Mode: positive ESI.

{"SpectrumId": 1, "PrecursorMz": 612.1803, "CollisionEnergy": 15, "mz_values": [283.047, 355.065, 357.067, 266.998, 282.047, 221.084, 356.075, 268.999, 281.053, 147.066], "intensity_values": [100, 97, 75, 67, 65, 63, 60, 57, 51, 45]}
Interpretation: Likely siloxane background ion. This scan alone may not settle the call. Confidence 0.93. Retention time: 0.5 min.

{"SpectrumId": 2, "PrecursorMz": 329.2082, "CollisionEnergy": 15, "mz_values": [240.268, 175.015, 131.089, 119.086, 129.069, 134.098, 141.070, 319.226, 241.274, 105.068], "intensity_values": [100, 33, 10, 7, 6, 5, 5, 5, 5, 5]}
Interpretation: By mass alone: 129.069 C10H9+, 119.086 C9H11+. Retention time: 1.4 min.

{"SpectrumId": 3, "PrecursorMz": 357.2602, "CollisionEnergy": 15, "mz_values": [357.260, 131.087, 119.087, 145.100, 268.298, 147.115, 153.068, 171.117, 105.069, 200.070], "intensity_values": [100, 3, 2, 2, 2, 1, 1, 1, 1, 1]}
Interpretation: By mass alone: 171.117 C13H15+. Retention time: 1.4 min.

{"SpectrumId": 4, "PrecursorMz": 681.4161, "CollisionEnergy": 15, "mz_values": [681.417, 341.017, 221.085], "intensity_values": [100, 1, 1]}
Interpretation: Likely siloxane background ion. This scan alone may not settle the call. Confidence 0.93. Retention time: 1.5 min.

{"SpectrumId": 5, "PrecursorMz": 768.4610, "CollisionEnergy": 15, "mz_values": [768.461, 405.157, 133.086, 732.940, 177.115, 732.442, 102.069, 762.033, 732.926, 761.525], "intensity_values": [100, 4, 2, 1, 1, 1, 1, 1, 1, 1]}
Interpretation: Precursor loses 2 H2O to 732.442. By mass alone: 133.086 C6H13O3+. Possible markers: 133.086 (polyethylene glycol unit). Retention time: 1.6 min.

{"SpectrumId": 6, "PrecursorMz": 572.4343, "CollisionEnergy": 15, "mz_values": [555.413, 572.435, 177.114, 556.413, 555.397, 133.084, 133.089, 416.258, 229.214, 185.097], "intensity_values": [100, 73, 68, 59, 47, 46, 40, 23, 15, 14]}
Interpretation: Tentative composition C28H62NO10+. The call may need more than this one scan. Retention time: 2.4 min.

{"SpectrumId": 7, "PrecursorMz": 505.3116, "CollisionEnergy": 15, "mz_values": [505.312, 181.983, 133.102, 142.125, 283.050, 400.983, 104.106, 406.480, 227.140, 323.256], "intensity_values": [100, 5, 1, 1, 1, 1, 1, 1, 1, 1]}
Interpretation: By mass alone: 133.102 C10H13+, 104.106 C5H14NO+. Retention time: 2.5 min.

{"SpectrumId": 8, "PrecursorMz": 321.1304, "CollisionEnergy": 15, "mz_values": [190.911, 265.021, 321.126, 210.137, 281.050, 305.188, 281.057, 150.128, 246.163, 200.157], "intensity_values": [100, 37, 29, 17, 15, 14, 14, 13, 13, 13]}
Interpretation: Not annotated. Retention time: 3.0 min.

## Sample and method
Instrument: Waters SYNAPT G2-S
